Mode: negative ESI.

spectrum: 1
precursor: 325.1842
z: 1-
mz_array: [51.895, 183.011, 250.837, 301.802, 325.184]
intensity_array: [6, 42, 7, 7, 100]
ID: Ion formula probably C18H29O3S-. Estimated probability 0.51. RT = 2.4 min Collision energy 40.
Ranked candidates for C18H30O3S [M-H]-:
30% Dodecylbenzenesulfonic acid, CCCCCCCCCCCCc1ccc(S(=O)(=O)O)cc1
70% other
Annotated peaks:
183.011 = C8H7O3S-
325.184 = C18H29O3S- precursor

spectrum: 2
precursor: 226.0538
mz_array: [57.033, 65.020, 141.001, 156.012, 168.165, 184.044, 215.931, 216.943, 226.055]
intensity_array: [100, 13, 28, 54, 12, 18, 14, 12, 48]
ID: Ion formula probably C10H12NO3S-. A better scan would help confirm this. RT = 2.5 min Collision energy 40.

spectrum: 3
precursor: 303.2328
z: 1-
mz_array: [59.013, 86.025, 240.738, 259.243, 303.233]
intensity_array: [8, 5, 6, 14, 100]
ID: Ion C20H31O2-, likely [M-H]- of C20H32O2; structure open. RT = 2.5 min Collision energy 40.

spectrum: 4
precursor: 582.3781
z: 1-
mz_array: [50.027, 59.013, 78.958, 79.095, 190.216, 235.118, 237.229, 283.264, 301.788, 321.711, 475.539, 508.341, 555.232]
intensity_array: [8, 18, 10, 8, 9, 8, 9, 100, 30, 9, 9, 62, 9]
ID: Probably LPC 18:0, C26H54NO7P, as [M+CH3COO]-. A better scan would help confirm this. Estimated probability 0.85. RT = 2.5 min Collision energy 40.
Annotated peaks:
78.958 = O3P-
235.118 = C10H19O6-
283.264 = C18H35O2-
508.341 = C25H51NO7P- (C3H6O2 lost)

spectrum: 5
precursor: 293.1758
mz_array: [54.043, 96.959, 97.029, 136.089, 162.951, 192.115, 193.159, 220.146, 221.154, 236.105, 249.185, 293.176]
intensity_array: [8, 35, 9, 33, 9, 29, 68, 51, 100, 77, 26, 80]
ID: Neutral losses: CO2 to 249.185. No confident formula. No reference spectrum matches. RT = 2.4 min Collision energy 40.

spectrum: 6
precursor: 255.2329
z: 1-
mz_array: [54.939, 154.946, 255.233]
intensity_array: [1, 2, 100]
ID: Ion formula probably C16H31O2-. A better scan would help confirm this. RT = 2.4 min Collision energy 40.

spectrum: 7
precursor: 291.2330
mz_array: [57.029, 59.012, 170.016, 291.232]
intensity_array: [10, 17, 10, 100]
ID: Ion formula probably C19H31O2-. RT = 2.4 min Collision energy 40.

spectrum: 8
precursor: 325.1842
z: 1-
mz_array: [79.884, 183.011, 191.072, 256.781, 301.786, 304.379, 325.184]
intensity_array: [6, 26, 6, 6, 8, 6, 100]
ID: Ion formula C18H29O3S-; adduct and structure open. A better scan would help confirm this. RT = 2.3 min Collision energy 40.

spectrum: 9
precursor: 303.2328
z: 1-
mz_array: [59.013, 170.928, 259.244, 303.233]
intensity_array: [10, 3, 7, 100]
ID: Ion formula C20H31O2-; adduct and structure open. A better scan would help confirm this. RT = 2.4 min Collision energy 40.

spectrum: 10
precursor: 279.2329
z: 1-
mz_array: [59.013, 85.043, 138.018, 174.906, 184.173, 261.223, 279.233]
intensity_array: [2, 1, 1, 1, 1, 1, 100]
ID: Ion formula probably C18H31O2-. RT = 2.5 min Collision energy 40.

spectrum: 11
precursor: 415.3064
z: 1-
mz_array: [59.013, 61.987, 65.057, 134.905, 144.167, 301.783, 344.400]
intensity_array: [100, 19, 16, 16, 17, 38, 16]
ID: Ion formula probably C23H43O6-. A better scan would help confirm this. Some main peaks are unassigned, so the spectrum may be mixed. RT = 2.5 min Collision energy 40.

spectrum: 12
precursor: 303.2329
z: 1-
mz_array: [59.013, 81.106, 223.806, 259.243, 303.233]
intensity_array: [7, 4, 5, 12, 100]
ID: Ion C20H31O2-, likely [M-H]- of C20H32O2; structure open. RT = 2.4 min Collision energy 40.

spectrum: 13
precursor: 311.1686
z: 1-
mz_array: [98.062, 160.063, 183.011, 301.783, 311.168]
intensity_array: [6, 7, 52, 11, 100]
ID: Ion formula probably C17H27O3S-. Estimated probability 0.53. RT = 2.4 min Collision energy 40.
Ranked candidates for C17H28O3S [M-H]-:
25% C11-LAS, CCCCCCC(CCCC)c1ccc(S(=O)(=O)O)cc1
4% 4-undecan-3-ylbenzenesulfonic acid, CCCCCCCCC(CC)c1ccc(S(=O)(=O)O)cc1
71% other
Annotated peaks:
183.011 = C8H7O3S-
311.168 = C17H27O3S- precursor

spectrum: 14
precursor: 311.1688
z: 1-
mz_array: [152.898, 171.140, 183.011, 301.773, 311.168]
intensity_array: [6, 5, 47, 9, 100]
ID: Ion formula probably C17H27O3S-. Estimated probability 0.67. RT = 2.4 min Collision energy 40.
Ranked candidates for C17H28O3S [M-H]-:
21% C11-LAS, CCCCCCC(CCCC)c1ccc(S(=O)(=O)O)cc1
5% 4-undecan-3-ylbenzenesulfonic acid, CCCCCCCCC(CC)c1ccc(S(=O)(=O)O)cc1
3% 4-undecylbenzenesulfonic acid, CCCCCCCCCCCc1ccc(S(=O)(=O)O)cc1
71% other
Annotated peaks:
183.011 = C8H7O3S-
311.168 = C17H27O3S- precursor

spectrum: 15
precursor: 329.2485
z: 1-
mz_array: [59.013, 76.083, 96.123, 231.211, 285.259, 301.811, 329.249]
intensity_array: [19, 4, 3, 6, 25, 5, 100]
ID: A weak lead: FA 22:5, C22H34O2, [M-H]-. A better scan would help confirm this. Estimated probability 0.67. RT = 2.5 min Collision energy 40.
Annotated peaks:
231.211 = C17H27- (C5H6O2 lost)
285.259 = C21H33- (CO2 lost)
329.249 = C22H33O2- precursor

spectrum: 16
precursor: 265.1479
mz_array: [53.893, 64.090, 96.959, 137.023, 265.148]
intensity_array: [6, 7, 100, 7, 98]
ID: Ion formula probably C12H25O4S-. RT = 2.4 min Collision energy 40.

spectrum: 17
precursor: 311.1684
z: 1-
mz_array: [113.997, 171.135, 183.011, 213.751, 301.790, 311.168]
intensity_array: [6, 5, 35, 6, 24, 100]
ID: Ion formula probably C17H27O3S-. A better scan would help confirm this. RT = 2.5 min Collision energy 40.

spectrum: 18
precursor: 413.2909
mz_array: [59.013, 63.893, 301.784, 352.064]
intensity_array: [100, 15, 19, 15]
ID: Ion formula probably C23H41O6-. RT = 2.4 min Collision energy 40.

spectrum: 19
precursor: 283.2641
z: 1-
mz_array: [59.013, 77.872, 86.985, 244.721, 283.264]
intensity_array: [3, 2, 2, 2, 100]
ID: Ion formula probably C18H35O2-. RT = 2.4 min Collision energy 40.

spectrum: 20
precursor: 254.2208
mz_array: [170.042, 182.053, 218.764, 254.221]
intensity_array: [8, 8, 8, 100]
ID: Ion formula probably C16H29O2-. The selected precursor is its M+1 isotope peak. RT = 2.4 min Collision energy 40.

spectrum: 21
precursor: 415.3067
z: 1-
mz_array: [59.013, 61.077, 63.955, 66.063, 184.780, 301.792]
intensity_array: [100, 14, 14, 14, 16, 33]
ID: Ion formula probably C23H43O6-. A better scan would help confirm this. RT = 2.5 min Collision energy 40.

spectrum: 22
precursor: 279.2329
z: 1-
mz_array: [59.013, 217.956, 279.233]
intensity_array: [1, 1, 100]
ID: Ion formula C18H31O2-; adduct and structure open. A better scan would help confirm this. RT = 2.4 min Collision energy 40.

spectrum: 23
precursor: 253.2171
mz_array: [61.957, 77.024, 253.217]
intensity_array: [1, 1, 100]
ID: Ion formula probably C16H29O2-. A better scan would help confirm this. RT = 2.5 min Collision energy 40.

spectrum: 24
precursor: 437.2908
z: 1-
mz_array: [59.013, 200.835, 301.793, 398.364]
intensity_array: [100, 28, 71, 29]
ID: Ion formula probably C23H42NaO6-. Another ion of the same compound would help confirm this. Some main peaks are unassigned, so the spectrum may be mixed. RT = 2.4 min Collision energy 40.

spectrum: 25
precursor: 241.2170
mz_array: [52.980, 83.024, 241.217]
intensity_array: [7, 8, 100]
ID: Ion formula probably C15H29O2-. A better scan would help confirm this. RT = 2.4 min Collision energy 40.

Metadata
Organism: Homo sapiens; Rickettsia parkeri
Mass spectrometer: Thermo Q Exactive HF hybrid Orbitrap
Study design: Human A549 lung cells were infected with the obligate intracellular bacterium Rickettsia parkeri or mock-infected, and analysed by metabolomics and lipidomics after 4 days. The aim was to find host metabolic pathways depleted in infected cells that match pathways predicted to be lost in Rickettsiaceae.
Run details: time: 4 days; treatment: Rickettsia parkeri infection; material: A549 cells; strain: A549
Data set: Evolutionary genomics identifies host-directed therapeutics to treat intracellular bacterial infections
